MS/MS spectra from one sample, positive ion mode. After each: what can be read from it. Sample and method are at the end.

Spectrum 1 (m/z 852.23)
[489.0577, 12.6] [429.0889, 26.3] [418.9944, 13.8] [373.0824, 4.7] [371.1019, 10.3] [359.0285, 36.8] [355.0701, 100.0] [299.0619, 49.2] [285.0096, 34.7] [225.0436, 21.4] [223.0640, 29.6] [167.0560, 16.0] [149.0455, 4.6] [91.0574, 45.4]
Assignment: Reads as siloxane background ion. tR 12.0 min.

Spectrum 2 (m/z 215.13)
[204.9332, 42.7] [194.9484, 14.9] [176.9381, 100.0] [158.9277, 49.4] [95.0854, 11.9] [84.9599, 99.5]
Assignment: Reads as inorganic or metal-containing ion. tR 14.8 min.

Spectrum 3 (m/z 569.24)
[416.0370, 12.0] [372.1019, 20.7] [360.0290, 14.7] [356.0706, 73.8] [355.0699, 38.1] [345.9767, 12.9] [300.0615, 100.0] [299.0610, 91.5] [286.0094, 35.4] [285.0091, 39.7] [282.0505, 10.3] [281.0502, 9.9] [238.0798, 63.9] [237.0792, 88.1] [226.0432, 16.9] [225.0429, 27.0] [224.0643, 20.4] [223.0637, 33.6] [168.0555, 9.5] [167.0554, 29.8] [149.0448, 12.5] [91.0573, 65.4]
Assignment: Low-mass fragments fit 168.0555 C10H6N3+, 149.0448 C5H9O5+. tR 11.7 min.

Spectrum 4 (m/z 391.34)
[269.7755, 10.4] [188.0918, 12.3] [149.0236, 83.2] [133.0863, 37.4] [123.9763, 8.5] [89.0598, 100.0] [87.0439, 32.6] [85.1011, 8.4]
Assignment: Low-mass fragments fit 133.0863 C6H13O3+, 89.0598 C4H9O2+, 87.0439 C4H7O2+, 85.1011 C6H13+. tR 11.3 min.

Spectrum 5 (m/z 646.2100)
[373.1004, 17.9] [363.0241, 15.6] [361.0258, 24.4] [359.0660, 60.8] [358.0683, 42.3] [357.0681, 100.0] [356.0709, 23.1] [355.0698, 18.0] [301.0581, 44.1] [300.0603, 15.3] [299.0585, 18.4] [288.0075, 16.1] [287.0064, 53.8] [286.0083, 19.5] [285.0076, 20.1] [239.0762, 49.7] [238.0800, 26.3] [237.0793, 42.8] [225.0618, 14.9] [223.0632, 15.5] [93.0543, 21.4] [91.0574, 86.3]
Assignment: Low-mass fragments fit 93.0543 C3H9O3+. tR 12.2 min.

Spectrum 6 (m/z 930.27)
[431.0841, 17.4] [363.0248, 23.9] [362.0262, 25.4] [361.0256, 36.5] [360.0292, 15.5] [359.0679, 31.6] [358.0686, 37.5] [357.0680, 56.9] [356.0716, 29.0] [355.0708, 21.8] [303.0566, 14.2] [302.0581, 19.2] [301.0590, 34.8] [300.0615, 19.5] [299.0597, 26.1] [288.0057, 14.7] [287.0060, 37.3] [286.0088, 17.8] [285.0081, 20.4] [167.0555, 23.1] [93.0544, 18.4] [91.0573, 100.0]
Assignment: Low-mass fragments fit 93.0544 C3H9O3+. tR 12.8 min.

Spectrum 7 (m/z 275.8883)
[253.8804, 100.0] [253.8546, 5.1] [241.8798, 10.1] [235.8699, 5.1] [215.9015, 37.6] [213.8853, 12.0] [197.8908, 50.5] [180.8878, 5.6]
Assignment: Reads as inorganic or metal-containing ion. tR 13.5 min.

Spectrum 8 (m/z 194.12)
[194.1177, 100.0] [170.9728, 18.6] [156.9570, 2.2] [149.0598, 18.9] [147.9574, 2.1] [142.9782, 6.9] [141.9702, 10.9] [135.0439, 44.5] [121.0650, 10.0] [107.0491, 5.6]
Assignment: Unassigned. tR 14.3 min.

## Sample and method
Source given for the study: environmental samples
MS platform: Q Exactive
Preparation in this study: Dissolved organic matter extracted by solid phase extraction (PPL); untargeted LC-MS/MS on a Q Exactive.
Setting: coral reef incubation experiment
Extract: solid phase extraction PPL
Material: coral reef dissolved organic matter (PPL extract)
Project: Coral reef DOM - REACTOME Hawaii 2017
Keywords: Coral, Incubation, Marine DOM
MassIVE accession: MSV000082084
